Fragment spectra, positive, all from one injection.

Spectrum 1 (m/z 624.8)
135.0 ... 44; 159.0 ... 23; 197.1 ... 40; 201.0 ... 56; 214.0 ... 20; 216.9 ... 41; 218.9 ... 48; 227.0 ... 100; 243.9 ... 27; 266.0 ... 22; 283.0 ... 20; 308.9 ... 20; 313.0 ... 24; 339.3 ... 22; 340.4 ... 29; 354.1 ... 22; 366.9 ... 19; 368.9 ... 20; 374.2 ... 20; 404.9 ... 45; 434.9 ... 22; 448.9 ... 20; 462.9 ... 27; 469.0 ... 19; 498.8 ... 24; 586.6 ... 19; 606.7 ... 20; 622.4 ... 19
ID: Likely inorganic or metal-containing ion. (p = 0.65). Eluted at 656 s.

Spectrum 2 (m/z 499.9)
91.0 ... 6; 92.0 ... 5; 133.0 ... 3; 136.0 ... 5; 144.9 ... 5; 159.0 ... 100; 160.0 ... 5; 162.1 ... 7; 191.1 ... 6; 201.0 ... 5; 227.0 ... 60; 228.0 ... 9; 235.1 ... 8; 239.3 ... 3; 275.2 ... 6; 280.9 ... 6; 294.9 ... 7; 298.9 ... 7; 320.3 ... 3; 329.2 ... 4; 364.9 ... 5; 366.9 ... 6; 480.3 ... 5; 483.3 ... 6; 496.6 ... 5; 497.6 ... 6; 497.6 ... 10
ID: Likely inorganic or metal-containing ion. (p = 0.65). Eluted at 660 s.

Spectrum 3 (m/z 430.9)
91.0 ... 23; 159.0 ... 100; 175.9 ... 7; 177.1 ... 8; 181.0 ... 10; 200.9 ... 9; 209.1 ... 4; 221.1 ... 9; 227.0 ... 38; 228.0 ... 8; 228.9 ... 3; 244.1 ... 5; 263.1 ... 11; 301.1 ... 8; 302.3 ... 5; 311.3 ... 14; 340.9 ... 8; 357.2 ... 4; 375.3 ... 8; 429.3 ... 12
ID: Likely inorganic or metal-containing ion. (p = 0.80). Eluted at 661 s.

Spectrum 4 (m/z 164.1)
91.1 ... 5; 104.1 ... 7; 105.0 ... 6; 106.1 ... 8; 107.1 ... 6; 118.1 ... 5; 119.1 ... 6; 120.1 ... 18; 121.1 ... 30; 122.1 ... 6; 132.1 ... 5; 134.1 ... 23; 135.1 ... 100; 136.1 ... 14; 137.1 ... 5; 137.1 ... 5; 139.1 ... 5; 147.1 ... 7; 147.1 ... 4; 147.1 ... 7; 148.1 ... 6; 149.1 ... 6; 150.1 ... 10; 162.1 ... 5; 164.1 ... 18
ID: Ion C11H18N+, likely [M+H]+ of C11H17N; structure open. Eluted at 667 s.

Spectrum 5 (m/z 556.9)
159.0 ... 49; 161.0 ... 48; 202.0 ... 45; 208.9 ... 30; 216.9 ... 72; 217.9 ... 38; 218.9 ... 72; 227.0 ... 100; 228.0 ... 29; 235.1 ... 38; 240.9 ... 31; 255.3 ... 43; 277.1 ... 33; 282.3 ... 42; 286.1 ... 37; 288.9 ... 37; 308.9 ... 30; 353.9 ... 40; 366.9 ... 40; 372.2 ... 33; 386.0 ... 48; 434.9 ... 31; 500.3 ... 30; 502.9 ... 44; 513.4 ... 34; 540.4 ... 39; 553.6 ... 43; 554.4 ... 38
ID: Likely inorganic or metal-containing ion. (p = 0.65). Eluted at 669 s.

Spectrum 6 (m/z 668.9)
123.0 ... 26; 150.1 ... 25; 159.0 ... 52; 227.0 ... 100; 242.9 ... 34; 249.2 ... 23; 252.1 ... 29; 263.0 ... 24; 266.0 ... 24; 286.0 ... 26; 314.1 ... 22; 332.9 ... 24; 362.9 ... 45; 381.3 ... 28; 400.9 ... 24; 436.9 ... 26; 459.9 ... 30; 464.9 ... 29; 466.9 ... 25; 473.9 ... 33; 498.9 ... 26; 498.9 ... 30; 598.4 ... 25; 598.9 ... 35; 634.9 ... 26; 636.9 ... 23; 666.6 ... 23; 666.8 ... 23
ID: Likely inorganic or metal-containing ion. (p = 0.65). Eluted at 669 s.

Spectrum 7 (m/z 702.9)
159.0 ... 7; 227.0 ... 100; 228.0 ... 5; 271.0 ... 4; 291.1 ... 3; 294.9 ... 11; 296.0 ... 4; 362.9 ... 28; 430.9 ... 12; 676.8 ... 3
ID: Probably not a sample metabolite as such: salt cluster ion, C10O10F15Na6+. (p = 0.64). Eluted at 671 s.

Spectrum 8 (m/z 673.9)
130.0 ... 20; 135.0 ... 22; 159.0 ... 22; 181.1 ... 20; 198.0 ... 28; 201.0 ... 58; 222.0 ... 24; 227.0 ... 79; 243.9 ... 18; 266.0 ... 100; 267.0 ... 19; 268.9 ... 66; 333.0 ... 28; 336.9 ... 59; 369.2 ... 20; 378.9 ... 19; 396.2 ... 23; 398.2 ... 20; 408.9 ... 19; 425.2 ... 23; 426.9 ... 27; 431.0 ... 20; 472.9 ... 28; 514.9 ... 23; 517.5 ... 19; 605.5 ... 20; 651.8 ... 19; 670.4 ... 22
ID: Likely inorganic or metal-containing ion. (p = 0.65). Eluted at 673 s.
